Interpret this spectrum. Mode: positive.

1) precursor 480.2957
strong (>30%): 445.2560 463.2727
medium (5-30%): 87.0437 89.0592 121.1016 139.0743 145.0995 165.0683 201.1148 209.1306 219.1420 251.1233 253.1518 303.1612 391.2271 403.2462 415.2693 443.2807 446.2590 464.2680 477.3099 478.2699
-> Best ion formula, uncertain: C26H42NO7+. RT 4.0 min.

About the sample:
Sample origin: Homo sapiens
Instrument: maXis
Study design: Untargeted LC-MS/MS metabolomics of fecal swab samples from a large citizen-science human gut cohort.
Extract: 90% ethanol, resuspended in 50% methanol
Material: feces
Project: AmericanGut3K dataset
Accession: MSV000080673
